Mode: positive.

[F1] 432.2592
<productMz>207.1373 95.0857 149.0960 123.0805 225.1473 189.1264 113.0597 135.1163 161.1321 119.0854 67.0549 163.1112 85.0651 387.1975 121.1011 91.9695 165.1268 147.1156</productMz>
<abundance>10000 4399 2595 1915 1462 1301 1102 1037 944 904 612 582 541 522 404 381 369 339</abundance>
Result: Small ions: 119.0854 C9H11+, 95.0857 C7H11+, 85.0651 C5H9O+, 67.0549 C5H7+. Observed at 1.1 min.

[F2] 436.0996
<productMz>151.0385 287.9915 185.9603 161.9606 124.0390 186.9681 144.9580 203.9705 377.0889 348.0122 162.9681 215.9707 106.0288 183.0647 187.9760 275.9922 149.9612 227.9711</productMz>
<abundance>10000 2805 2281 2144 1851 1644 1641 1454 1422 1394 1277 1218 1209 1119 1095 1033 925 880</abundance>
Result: Probably not a sample metabolite as such: calcium adduct ion, CaC15H23N3O8Na+. Observed at 1.2 min.

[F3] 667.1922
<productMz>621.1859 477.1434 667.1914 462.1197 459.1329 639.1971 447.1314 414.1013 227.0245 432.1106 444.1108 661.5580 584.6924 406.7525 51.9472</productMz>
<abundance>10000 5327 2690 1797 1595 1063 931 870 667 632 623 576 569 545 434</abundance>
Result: Precursor loses CO to 639.1971, CH2O2 to 621.1859. Formula candidates: C36H31N2O11+ (score 0.37, explains 82%). Observed at 1.6 min.

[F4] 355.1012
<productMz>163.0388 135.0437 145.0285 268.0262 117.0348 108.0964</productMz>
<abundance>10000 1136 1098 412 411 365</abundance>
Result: Likely Chlorogenic Acid, O=C(C=Cc1ccc(O)c(O)c1)OC1CC(O)(C(=O)O)CC(O)C1O (C16H18O9, [M+H]+). Likely class: Cinnamic acids and derivatives. Observed at 1.7 min.
Possible structures for C16H18O9 [M+H]+ (probability): Chlorogenic Acid, O=C(C=Cc1ccc(O)c(O)c1)OC1CC(O)(C(=O)O)CC(O)C1O, p=86%; Cryptochlorogenic acid, O=C(C=Cc1ccc(O)c(O)c1)OC1C(O)CC(O)(C(=O)O)CC1O, p=4%; not listed, p=10%

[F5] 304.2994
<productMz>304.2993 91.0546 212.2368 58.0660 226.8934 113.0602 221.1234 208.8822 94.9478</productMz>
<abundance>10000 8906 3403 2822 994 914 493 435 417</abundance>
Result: [M]+ of C21H38N: Benzododecinium, CCCCCCCCCCCC[N+](C)(C)Cc1ccccc1, or an isomer much like it. Likely class: Benzene and substituted derivatives. A better scan would help confirm this. Observed at 4.3 min.
Possible structures for C21H38N [M]+ (probability): Benzododecinium, CCCCCCCCCCCC[N+](C)(C)Cc1ccccc1, p=92%; not listed, p=8%

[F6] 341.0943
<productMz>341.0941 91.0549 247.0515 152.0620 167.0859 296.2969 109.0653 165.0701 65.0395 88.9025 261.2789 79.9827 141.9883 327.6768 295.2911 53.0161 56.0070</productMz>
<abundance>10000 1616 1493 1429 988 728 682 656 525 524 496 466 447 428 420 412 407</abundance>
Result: Assigned ions: 247.0515 C13H12O3P+, 167.0859 C13H11+, 165.0701 C13H9+, 109.0653 C7H9O+, 91.0549 C7H7+, 65.0395 C5H5+. C19H18O4P+; most likely C19H17O4P as [M+H]+. No structure assigned. Observed at 4.6 min.
Possible structures for C19H17O4P [M+H]+ (probability): (4-methylphenyl) diphenyl phosphate, Cc1ccc(OP(=O)(Oc2ccccc2)Oc2ccccc2)cc1, p=29%; Diphenylcresyl phosphate, Cc1ccccc1OP(=O)(Oc1ccccc1)Oc1ccccc1, p=19%; not listed, p=52%

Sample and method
Organism or sample type: Solanum tuberosum
MS platform: Orbitrap
Sample metadata: material: tuber skin (periderm); extract: methanol with 1% acetic acid
Tags: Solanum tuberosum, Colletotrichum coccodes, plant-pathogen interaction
